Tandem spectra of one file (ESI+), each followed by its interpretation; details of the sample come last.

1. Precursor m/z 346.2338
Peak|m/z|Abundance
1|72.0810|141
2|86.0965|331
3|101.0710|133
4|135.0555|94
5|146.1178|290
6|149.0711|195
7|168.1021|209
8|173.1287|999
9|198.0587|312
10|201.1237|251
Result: Ion formula probably C16H32N3O5+. (p = 0.53). tR 2.7 min.
Assigned peaks: m/z 72.0810 C4H10N+; m/z 86.0965 C5H12N+; m/z 101.0710 C4H9N2O+; m/z 135.0555 C7H7N2O+; m/z 146.1178 C7H16NO2+; m/z 149.0711 C8H9N2O+; m/z 168.1021 C9H14NO2+; m/z 173.1287 C8H17N2O2+; m/z 201.1237 C9H17N2O3+

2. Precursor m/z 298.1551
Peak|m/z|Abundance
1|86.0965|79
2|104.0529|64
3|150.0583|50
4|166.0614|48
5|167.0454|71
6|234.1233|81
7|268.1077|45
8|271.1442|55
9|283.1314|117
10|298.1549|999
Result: Ion C17H20N3O2+, likely [M+H]+ of C17H19N3O2; structure open. (p = 0.78). tR 2.9 min.
Assigned peaks: m/z 86.0965 C5H12N+; m/z 166.0614 C7H8N3O2+; m/z 234.1233 C12H16N3O2+ (loss of C5H4); m/z 268.1077 C15H14N3O2+ (loss of C2H6); m/z 271.1442 C16H19N2O2+ (loss of HCN); m/z 283.1314 C16H17N3O2+•; m/z 298.1549 C17H20N3O2+ (precursor)

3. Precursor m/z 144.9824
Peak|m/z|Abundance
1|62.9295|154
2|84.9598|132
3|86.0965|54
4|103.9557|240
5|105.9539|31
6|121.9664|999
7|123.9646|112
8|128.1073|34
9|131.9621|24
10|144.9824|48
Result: Reads as inorganic or metal-containing ion. (p = 0.80). tR 2.9 min.

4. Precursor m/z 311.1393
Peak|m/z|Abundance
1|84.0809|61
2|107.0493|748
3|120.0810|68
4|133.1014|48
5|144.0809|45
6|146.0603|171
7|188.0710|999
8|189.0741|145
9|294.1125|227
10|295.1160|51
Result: Ion C18H19N2O3+, likely [M+H]+ of C18H18N2O3; structure open. (p = 0.97). tR 3.0 min.
Possible structures for C18H18N2O3 [M+H]+ (probability): O=C(O)C(Cc1c[nH]c2ccccc12)NCc1ccc(O)cc1 (0.14); other (0.86)
Assigned peaks: m/z 84.0809 C5H10N+; m/z 107.0493 C7H7O+; m/z 120.0810 C8H10N+; m/z 133.1014 C10H13+; m/z 144.0809 C10H10N+; m/z 146.0603 C9H8NO+; m/z 188.0710 C11H10NO2+; m/z 294.1125 C18H16NO3+ (loss of NH3)

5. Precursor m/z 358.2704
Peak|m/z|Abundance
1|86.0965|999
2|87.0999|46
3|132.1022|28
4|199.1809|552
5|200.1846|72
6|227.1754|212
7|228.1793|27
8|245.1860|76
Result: Ion C18H36N3O4+, likely [M+H]+ of C18H35N3O4; structure open. (p = 0.99). tR 3.0 min.
Possible structures for C18H35N3O4 [M+H]+ (probability): Leu-leu-leu, CC(C)CC(N)C(=O)NC(CC(C)C)C(=O)NC(CC(C)C)C(=O)O (0.15); Ile-Ile-Ile, CCC(C)C(N)C(=O)NC(C(=O)NC(C(=O)O)C(C)CC)C(C)CC (0.04); other (0.81)
Assigned peaks: m/z 86.0965 C5H12N+; m/z 199.1809 C11H23N2O+; m/z 227.1754 C12H23N2O2+; m/z 245.1860 C12H25N2O3+

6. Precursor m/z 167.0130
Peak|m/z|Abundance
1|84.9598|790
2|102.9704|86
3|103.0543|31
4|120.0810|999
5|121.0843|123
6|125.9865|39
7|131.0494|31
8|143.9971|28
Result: Likely calcium adduct ion: CaC5H7N2O2+. This scan alone may not settle the call. (p = 0.84). tR 3.0 min.

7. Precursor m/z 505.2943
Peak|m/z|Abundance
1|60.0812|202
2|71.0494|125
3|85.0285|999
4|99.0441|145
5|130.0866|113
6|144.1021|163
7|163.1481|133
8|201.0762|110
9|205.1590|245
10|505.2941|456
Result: Low-mass fragments fit 163.1481 C12H19+, 144.1021 C7H14NO2+, 130.0866 C6H12NO2+, 99.0441 C5H7O2+, 85.0285 C4H5O2+, 71.0494 C4H7O+, 60.0812 C3H10N+. Formula candidates: C24H45N2O7S+ (score 0.35, explains 93%). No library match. tR 3.1 min.

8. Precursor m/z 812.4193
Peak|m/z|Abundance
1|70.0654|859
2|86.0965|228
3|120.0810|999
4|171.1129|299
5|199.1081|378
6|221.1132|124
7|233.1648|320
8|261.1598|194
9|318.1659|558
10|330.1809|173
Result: Ion C40H58N7O11+, likely [M+H]+ of C40H57N7O11; structure open. Likely class: Polypeptides. (p = 0.89). tR 3.1 min.
Assigned peaks: m/z 70.0654 C4H8N+; m/z 86.0965 C5H12N+; m/z 120.0810 C8H10N+; m/z 171.1129 C8H15N2O2+; m/z 199.1081 C9H15N2O3+; m/z 221.1132 C8H17N2O5+; m/z 233.1648 C14H21N2O+; m/z 261.1598 C15H21N2O2+; m/z 318.1659 C13H24N3O6+; m/z 330.1809 C18H24N3O3+

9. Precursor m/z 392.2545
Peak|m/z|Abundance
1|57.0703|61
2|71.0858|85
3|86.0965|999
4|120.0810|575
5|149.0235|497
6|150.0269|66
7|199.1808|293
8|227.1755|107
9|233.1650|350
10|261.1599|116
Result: Tentatively Leu-Phe-Ile, CCC(C)C(NC(=O)C(Cc1ccccc1)NC(=O)C(N)CC(C)C)C(=O)O or a related isomer (C21H33N3O4, [M+H]+). (p = 0.53). tR 3.1 min.
Possible structures for C21H33N3O4 [M+H]+ (probability): Ile-Phe-Ile, CCC(C)C(N)C(=O)NC(Cc1ccccc1)C(=O)NC(C(=O)O)C(C)CC (0.09); Leu-Phe-Ile, CCC(C)C(NC(=O)C(Cc1ccccc1)NC(=O)C(N)CC(C)C)C(=O)O (0.07); Leu-Phe-Leu, CC(C)CC(N)C(=O)NC(Cc1ccccc1)C(=O)NC(CC(C)C)C(=O)O (0.05); Ile-Phe-Leu, CCC(C)C(N)C(=O)NC(Cc1ccccc1)C(=O)NC(CC(C)C)C(=O)O (0.03); other (0.76)
Assigned peaks: m/z 57.0703 C4H9+; m/z 71.0858 C5H11+; m/z 86.0965 C5H12N+; m/z 120.0810 C8H10N+; m/z 149.0235 C8H5O3+; m/z 199.1808 C11H23N2O+; m/z 227.1755 C12H23N2O2+; m/z 233.1650 C14H21N2O+; m/z 261.1599 C15H21N2O2+

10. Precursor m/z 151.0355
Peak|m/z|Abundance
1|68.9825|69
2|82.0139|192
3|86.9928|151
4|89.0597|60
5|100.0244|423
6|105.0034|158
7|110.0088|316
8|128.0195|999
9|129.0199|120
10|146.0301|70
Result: Likely magnesium adduct ion: MgC5H7N2O2+. (p = 0.79). tR 3.2 min.

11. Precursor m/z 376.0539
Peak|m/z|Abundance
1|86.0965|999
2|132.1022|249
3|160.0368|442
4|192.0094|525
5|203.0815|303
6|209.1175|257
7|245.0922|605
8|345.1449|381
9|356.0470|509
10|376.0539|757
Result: Ion formula probably C15H13F2N3NaO3S+. This scan alone may not settle the call. (p = 0.84). tR 3.3 min.
Assigned peaks: m/z 160.0368 C7H7NNaO2+; m/z 203.0815 C11H11N2O2+; m/z 245.0922 C13H13N2O3+; m/z 356.0470 C15H12FN3NaO3S+ (loss of HF); m/z 376.0539 C15H13F2N3NaO3S+ (precursor)

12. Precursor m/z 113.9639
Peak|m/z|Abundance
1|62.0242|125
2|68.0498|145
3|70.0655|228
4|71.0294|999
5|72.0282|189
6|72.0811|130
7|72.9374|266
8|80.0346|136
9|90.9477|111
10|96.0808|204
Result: No formula scored well. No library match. tR 3.4 min.

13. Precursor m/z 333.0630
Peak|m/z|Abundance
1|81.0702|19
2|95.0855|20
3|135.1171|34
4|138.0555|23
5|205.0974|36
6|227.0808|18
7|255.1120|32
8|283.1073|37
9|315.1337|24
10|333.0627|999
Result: Composition C12H14N4NaO4S+; not identified further. This ion alone may not settle the call. tR 3.4 min.

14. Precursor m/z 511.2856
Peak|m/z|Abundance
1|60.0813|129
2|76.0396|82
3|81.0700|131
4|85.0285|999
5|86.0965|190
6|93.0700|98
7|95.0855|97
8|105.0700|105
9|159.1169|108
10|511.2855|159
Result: Low-mass fragments fit 159.1169 C12H15+, 105.0700 C8H9+, 95.0855 C7H11+, 93.0700 C7H9+, 86.0965 C5H12N+, 85.0285 C4H5O2+, 81.0700 C6H9+, 76.0396 C2H6NO2+, 60.0813 C3H10N+. Formula candidates: C22H43N2O11+ (score 0.33, explains 100%). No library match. tR 3.5 min.

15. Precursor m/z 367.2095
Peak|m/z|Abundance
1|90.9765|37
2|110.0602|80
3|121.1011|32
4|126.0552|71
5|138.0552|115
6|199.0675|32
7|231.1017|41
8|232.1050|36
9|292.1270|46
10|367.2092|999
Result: Ion formula probably C18H32NaO6+. This scan alone may not settle the call. tR 3.5 min.

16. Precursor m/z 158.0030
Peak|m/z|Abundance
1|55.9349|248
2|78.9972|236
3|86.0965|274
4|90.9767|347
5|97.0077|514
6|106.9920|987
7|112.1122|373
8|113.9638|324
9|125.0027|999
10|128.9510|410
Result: No formula scored well. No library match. tR 3.5 min.

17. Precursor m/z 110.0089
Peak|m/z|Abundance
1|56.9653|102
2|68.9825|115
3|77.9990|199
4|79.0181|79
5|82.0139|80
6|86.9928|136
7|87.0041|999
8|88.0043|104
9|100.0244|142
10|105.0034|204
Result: Likely magnesium adduct ion: MgC3H4NO2+. (p = 0.94). tR 3.5 min.

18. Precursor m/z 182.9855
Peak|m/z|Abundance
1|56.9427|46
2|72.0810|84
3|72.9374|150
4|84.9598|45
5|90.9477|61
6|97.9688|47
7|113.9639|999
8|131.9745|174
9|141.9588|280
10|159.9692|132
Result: Reads as inorganic or metal-containing ion. (p = 0.80). tR 3.5 min.

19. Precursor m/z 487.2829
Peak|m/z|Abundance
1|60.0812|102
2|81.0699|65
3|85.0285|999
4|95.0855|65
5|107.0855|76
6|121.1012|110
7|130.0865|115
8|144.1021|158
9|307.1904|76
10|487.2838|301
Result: Low-mass fragments fit 144.1021 C7H14NO2+, 130.0865 C6H12NO2+, 121.1012 C9H13+, 107.0855 C8H11+, 95.0855 C7H11+, 85.0285 C4H5O2+, 81.0699 C6H9+, 60.0812 C3H10N+. Formula candidates: C24H43N2O6S+ (score 0.15, explains 92%). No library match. tR 3.6 min.

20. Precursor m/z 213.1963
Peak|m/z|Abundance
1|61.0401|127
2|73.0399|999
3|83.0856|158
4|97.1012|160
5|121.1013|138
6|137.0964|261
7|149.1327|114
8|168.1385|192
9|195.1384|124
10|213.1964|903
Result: Ion C12H25N2O+, likely [M+H]+ of C12H24N2O; structure open. (p = 0.83). tR 3.6 min.
Assigned peaks: m/z 73.0399 C2H5N2O+; m/z 83.0856 C6H11+; m/z 97.1012 C7H13+; m/z 121.1013 C9H13+ (loss of C3H12N2O); m/z 149.1327 C11H17+ (loss of CH8N2O); m/z 168.1385 C10H18NO+ (loss of C2H7N); m/z 213.1964 C12H25N2O+ (precursor)

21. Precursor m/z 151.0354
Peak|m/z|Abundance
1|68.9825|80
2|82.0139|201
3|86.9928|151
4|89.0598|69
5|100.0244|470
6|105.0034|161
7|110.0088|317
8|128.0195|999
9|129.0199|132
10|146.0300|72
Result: Likely magnesium adduct ion: MgC5H7N2O2+. (p = 0.79). tR 3.6 min.

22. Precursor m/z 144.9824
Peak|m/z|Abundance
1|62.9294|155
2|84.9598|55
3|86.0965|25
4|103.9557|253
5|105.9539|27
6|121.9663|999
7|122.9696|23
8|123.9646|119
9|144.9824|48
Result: Reads as inorganic or metal-containing ion. (p = 0.80). tR 3.6 min.

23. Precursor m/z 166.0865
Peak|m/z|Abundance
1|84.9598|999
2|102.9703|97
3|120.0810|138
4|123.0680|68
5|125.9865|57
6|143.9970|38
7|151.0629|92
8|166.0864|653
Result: Composition C9H12NO2+; not identified further. Much of the strong signal is not assigned to this ion. tR 3.7 min.

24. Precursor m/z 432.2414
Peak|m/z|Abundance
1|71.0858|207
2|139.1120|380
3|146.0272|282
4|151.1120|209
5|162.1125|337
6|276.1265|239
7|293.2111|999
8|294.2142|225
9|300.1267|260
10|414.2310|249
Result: Ion formula probably C21H38NO6S+. This scan alone may not settle the call. (p = 0.76). tR 3.7 min.
Assigned peaks: m/z 71.0858 C5H11+; m/z 139.1120 C9H15O+; m/z 146.0272 C5H8NO2S+; m/z 151.1120 C10H15O+; m/z 162.1125 C7H16NO3+; m/z 276.1265 C12H22NO4S+; m/z 293.2111 C18H29O3+; m/z 300.1267 C14H22NO4S+; m/z 414.2310 C21H36NO5S+ (loss of H2O)

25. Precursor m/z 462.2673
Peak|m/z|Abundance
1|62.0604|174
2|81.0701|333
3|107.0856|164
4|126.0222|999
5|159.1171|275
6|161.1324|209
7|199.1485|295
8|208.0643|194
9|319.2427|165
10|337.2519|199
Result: Ion formula probably C26H40NO4S+. (p = 0.64). tR 3.7 min.
Assigned peaks: m/z 62.0604 C2H8NO+; m/z 81.0701 C6H9+; m/z 107.0856 C8H11+; m/z 126.0222 C2H8NO3S+; m/z 159.1171 C12H15+; m/z 161.1324 C12H17+; m/z 199.1485 C15H19+; m/z 208.0643 C7H14NO4S+; m/z 319.2427 C24H31+

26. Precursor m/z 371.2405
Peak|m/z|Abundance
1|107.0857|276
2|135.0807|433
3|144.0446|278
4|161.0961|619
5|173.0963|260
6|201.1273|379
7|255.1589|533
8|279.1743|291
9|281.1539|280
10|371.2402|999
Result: Ion formula probably C18H36NaO6+. This ion alone may not settle the call. tR 3.7 min.

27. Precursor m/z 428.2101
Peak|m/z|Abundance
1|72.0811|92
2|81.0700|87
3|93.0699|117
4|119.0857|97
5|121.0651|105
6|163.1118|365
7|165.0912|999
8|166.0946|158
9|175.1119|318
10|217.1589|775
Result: Ion formula probably C21H34NO6S+. (p = 0.56). tR 3.7 min.
Assigned peaks: m/z 72.0811 C4H10N+; m/z 81.0700 C6H9+; m/z 93.0699 C7H9+; m/z 119.0857 C9H11+; m/z 121.0651 C8H9O+; m/z 163.1118 C11H15O+; m/z 165.0912 C10H13O2+; m/z 175.1119 C12H15O+; m/z 217.1589 C15H21O+

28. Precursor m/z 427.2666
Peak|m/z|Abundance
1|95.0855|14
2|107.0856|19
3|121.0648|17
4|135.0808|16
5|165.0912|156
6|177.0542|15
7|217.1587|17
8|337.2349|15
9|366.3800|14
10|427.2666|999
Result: Likely the lipid MG 18:1;O3 (C21H40O7, [M+Na]+). This ion alone may not settle the call. (p = 0.76). tR 3.8 min.
Assigned peaks: m/z 95.0855 C7H11+; m/z 107.0856 C8H11+; m/z 121.0648 C8H9O+; m/z 135.0808 C9H11O+; m/z 165.0912 C10H13O2+; m/z 177.0542 C10H9O3+; m/z 217.1587 C15H21O+; m/z 337.2349 C18H34NaO4+ (loss of C3H6O3); m/z 427.2666 C21H40NaO7+ (precursor)

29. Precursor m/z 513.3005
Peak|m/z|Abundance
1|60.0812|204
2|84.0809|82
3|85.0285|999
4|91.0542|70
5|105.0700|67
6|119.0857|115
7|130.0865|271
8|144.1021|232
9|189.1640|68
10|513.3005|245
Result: Low-mass fragments fit 144.1021 C7H14NO2+, 130.0865 C6H12NO2+, 119.0857 C9H11+, 105.0700 C8H9+, 91.0542 C7H7+, 85.0285 C4H5O2+, 84.0809 C5H10N+, 60.0812 C3H10N+. Formula candidates: C22H45N2O11+ (score 0.09, explains 100%). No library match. tR 3.8 min.

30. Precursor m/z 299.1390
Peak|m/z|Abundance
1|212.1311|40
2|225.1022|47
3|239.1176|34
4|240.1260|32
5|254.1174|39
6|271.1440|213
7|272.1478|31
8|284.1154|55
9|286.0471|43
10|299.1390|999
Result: Ion formula probably C17H19N2O3+. This scan alone may not settle the call. (p = 0.88). tR 3.8 min.
Assigned peaks: m/z 212.1311 C14H16N2+•; m/z 225.1022 C14H13N2O+ (loss of C3H6O2); m/z 239.1176 C15H15N2O+ (loss of C2H4O2); m/z 240.1260 C15H16N2O+•; m/z 254.1174 C16H16NO2+ (loss of CH3NO); m/z 271.1440 C16H19N2O2+ (loss of CO); m/z 284.1154 C16H16N2O3+•; m/z 299.1390 C17H19N2O3+ (precursor)

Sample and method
Source: Homo sapiens
Mass spectrometer: Q Exactive
Preparation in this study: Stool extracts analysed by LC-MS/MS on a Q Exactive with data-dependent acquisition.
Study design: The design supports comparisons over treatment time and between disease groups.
Sample: time: week 2; clinical group: Crohn's disease; material: feces
Dataset: Untargeted Metabolomics Samples UCSD
